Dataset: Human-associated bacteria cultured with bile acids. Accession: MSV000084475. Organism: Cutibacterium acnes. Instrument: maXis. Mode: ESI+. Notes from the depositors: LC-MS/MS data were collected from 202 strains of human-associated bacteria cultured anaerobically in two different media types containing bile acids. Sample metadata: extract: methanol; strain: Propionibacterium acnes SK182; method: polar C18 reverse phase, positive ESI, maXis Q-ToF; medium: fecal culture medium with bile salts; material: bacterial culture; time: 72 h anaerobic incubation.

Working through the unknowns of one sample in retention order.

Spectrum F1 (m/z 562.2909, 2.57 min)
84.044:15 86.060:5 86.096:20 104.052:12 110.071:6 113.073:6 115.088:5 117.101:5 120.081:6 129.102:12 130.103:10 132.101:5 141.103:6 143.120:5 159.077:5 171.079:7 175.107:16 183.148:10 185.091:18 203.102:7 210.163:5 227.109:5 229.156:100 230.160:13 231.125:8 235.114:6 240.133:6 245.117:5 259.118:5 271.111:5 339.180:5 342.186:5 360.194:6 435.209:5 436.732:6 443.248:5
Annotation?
Composition C24H44N5O8S+; not identified further. A better scan would help confirm this.

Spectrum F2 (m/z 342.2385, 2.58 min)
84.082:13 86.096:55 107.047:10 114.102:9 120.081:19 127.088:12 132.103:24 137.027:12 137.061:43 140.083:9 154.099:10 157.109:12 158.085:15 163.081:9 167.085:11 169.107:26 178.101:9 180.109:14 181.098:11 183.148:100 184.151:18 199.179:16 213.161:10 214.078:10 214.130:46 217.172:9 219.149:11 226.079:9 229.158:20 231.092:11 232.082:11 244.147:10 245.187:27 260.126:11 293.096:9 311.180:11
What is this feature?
Assigned ions: 183.148 C10H19N2O+, 132.103 C6H14NO2+, 86.096 C5H12N+. Ion formula probably C17H32N3O4+.
Candidates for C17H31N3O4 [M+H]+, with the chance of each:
Pro-Ile-Ile, CCC(C)C(NC(=O)C(NC(=O)C1CCCN1)C(C)CC)C(=O)O 8%
Pro-Leu-Ile, CCC(C)C(NC(=O)C(CC(C)C)NC(=O)C1CCCN1)C(=O)O 6%
C=CCNCC(=O)NC(C(=O)NC(C(=O)OC)C(C)C)C(C)CC 4%
other 82%

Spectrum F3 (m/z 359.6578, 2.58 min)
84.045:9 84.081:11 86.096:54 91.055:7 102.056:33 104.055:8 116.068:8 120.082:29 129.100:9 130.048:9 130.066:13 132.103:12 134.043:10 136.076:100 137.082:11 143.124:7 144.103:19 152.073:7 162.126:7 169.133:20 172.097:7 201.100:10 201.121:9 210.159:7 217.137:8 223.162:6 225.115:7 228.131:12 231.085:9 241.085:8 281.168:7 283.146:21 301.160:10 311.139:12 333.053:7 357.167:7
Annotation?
Small ions: 86.096 C5H12N+, 84.081 C5H10N+. No confident formula. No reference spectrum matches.

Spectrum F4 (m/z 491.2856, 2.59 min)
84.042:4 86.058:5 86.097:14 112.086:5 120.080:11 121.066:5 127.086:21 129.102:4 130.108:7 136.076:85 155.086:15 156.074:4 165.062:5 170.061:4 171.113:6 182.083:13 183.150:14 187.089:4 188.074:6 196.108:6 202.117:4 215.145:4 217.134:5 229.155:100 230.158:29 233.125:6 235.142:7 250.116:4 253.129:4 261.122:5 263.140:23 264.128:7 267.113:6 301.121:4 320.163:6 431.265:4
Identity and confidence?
Main product ions: 263.140 C14H19N2O3+, 229.155 C11H21N2O3+, 136.076 C8H10NO+. Ion formula probably C25H39N4O6+.
Candidates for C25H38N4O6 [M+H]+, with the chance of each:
tyrosyl-l-valyl-l-prolyl-l-leucine, CC(C)CC(NC(=O)C1CCCN1C(=O)C(NC(=O)C(N)Cc1ccc(O)cc1)C(C)C)C(=O)O 34%
other 66%

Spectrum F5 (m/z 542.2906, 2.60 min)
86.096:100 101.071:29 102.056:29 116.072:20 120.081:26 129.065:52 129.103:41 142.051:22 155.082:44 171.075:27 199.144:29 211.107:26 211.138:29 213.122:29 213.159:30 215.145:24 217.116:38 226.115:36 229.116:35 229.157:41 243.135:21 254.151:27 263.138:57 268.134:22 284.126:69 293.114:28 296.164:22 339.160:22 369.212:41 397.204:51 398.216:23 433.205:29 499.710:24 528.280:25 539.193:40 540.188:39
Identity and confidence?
Small ions: 155.082 C7H11N2O2+, 129.103 C6H13N2O+, 120.081 C8H10N+, 101.071 C4H9N2O+, 86.096 C5H12N+. No confident formula. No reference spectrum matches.

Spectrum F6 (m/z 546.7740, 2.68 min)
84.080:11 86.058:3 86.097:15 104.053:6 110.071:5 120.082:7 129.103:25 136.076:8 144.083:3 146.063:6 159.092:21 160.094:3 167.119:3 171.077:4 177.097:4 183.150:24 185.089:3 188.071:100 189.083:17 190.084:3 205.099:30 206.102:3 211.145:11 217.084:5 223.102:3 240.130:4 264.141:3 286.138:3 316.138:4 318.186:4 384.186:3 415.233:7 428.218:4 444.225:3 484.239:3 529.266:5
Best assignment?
Small ions: 159.092 C10H11N2+, 136.076 C8H10NO+, 129.103 C6H13N2O+, 86.097 C5H12N+, 84.080 C5H10N+. No confident formula. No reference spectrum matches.

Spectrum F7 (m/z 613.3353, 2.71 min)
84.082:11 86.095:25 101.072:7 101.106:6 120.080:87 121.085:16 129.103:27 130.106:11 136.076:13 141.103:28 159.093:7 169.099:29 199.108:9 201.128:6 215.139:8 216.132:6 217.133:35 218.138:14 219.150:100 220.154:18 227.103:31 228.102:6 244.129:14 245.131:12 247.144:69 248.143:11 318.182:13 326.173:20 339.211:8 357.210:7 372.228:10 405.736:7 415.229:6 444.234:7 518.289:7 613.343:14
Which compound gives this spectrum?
Ion formula probably C31H45N6O7+. This ion alone may not settle the call.

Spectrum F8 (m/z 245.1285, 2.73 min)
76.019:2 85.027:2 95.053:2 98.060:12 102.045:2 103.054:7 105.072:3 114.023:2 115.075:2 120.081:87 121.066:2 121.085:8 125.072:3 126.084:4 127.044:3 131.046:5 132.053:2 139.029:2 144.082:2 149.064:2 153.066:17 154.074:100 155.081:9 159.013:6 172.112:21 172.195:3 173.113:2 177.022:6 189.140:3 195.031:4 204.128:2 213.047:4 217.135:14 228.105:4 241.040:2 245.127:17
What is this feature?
Fragment formulas: 172.112 C12H14N+, 153.066 C7H9N2O2+, 120.081 C8H10N+. [M+H]+ of C14H16N2O2; probably cyclo(L-Phe-D-Pro), O=C1NC(Cc2ccccc2)C(=O)N2CCCC12 or a near isomer.
Candidates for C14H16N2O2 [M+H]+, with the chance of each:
cyclo(L-Phe-D-Pro), O=C1NC(Cc2ccccc2)C(=O)N2CCCC12 82%
other 18%
